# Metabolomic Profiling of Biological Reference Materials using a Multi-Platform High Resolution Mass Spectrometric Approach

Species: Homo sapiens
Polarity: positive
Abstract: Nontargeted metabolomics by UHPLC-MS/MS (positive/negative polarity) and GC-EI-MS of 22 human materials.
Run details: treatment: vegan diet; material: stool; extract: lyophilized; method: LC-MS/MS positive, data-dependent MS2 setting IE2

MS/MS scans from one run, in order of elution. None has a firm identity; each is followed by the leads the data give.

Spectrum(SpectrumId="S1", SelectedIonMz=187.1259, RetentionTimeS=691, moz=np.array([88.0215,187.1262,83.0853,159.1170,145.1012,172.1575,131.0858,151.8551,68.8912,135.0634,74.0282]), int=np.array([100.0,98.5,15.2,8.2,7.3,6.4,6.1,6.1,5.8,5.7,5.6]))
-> Tentatively 3-cyclohexyl-1,1-dimethylthiourea, CN(C)C(=S)NC1CCCCC1 (C9H18N2S, [M+H]+). (p = 0.54).
Chance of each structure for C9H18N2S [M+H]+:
- 3-cyclohexyl-1,1-dimethylthiourea, CN(C)C(=S)NC1CCCCC1, p=0.54
- something else, p=0.46
Fragment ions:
- m/z 187.1262 precursor
- m/z 88.0215 C3H6NS+ (loss of C6H13N)
- m/z 83.0853 C6H11+

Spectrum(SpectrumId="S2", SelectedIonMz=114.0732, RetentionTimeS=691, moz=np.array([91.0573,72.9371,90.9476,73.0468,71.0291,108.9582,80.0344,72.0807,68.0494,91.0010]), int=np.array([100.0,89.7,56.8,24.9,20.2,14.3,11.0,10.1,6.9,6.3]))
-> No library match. No formula scored well.

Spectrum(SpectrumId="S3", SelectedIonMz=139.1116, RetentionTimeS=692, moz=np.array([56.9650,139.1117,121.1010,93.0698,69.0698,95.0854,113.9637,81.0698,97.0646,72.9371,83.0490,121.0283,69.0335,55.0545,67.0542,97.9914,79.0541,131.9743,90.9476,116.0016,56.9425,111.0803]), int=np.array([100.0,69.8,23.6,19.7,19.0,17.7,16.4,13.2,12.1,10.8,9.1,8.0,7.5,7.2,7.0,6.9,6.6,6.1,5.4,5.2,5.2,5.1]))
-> Composition C9H15O+; not identified further.

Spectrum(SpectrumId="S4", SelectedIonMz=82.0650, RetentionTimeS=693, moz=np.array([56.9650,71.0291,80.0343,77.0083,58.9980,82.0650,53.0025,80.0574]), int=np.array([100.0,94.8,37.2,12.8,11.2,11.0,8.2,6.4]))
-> Composition C5H8N+; not identified further. This ion alone may not settle the call. Much of the strong signal is not assigned to this ion.

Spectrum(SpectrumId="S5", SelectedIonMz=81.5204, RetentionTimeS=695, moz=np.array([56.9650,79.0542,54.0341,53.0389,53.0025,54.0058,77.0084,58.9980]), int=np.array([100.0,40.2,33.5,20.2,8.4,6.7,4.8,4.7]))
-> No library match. No formula scored well.

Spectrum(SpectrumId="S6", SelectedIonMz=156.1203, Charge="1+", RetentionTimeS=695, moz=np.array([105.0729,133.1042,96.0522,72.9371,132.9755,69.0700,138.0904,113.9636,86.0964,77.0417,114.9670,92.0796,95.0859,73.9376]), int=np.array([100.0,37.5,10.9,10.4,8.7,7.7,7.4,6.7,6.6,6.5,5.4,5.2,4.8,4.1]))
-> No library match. No formula scored well.

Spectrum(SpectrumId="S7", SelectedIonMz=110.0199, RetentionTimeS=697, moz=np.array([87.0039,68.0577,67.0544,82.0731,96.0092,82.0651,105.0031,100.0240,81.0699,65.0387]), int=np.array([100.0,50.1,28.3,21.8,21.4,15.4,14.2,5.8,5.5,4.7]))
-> Likely magnesium adduct ion: MgC2H4N3O+. A better scan would help confirm this. (p = 0.89)

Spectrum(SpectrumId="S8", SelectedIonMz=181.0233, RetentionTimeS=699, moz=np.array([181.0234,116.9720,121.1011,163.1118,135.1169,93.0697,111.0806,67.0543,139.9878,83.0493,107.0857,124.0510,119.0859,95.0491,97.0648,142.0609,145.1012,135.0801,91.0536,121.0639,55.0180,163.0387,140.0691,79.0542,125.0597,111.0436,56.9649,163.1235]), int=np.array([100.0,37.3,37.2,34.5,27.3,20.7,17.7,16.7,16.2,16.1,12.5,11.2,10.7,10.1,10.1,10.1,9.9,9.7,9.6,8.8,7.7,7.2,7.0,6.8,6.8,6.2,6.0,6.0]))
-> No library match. No formula scored well. Low-mass fragments fit 55.0180 C3H3O+.

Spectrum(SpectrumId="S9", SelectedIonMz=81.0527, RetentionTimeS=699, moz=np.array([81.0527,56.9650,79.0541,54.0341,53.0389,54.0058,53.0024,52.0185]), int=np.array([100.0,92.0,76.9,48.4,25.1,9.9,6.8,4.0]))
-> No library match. No formula scored well.

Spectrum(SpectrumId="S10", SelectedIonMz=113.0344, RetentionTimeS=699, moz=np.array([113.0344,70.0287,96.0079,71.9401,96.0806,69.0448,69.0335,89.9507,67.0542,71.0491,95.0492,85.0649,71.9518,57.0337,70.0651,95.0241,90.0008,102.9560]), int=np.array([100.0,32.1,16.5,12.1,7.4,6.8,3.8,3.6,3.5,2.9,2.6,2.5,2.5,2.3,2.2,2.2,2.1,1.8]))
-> Tentatively Uracil, O=c1cc[nH]c(=O)[nH]1 (C4H4N2O2, [M+H]+). (p = 0.63).
Chance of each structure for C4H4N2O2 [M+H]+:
- Uracil, O=c1cc[nH]c(=O)[nH]1, p=0.63
- something else, p=0.37
Fragment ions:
- m/z 113.0344 precursor
- m/z 96.0079 C4H2NO2+ (loss of NH3)
- m/z 95.0241 C4H3N2O+ (loss of H2O)
- m/z 70.0287 C3H4NO+ (loss of HNCO)
- m/z 69.0448 C3H5N2+ (loss of CO2)
- m/z 57.0337 C3H5O+ (loss of CN2O)

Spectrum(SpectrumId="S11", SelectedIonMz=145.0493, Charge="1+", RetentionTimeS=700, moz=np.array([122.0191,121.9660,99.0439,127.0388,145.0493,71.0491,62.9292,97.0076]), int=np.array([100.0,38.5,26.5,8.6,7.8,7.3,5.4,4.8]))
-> Composition C6H9O4+; not identified further. Much of the strong signal is not assigned to this ion.

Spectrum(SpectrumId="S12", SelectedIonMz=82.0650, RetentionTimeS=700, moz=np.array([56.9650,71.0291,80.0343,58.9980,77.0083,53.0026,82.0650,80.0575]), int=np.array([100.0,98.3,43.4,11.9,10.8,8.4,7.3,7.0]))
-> Composition C5H8N+; not identified further. This ion alone may not settle the call. Much of the strong signal is not assigned to this ion.

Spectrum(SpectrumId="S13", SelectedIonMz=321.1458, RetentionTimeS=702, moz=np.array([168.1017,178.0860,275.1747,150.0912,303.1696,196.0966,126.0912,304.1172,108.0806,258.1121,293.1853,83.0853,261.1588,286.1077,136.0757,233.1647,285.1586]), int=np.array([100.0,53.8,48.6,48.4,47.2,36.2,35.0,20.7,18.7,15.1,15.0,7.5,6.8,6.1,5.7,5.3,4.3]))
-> Tentative composition C16H26KO4+. This ion alone may not settle the call. Much of the strong signal is not assigned to this ion.

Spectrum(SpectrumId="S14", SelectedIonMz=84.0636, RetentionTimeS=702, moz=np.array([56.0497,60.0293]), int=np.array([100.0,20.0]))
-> Ion C4H7N2+, likely [M+H]+ of C4H6N2; structure open. What was isolated is the M+1 isotope of that ion. (p = 0.75)

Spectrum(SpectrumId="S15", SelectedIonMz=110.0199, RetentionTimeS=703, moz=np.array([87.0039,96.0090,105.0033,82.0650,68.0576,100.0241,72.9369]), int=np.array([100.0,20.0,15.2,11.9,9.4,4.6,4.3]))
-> Likely magnesium adduct ion: MgC2H4N3O+. A better scan would help confirm this. (p = 0.90)

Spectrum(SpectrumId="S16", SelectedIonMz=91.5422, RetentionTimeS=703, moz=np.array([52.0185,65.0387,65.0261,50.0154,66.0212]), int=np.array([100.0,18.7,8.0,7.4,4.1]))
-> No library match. No formula scored well.

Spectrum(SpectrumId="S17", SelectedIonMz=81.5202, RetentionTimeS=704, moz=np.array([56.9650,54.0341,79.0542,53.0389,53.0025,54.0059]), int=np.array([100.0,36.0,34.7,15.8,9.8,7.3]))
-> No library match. No formula scored well.

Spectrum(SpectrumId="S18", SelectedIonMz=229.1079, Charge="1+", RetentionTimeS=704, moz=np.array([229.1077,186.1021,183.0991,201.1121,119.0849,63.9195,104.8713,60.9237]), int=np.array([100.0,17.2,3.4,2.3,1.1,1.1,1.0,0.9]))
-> Tentative composition C12H13N4O+. (p = 0.50).
Fragment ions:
- m/z 229.1077 precursor
- m/z 186.1021 C11H12N3+ (loss of HNCO)
- m/z 119.0849 C9H11+

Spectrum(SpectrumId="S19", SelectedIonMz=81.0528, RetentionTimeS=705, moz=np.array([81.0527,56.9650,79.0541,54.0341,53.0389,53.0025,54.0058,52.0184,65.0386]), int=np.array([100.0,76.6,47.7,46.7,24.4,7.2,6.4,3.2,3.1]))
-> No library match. No formula scored well.
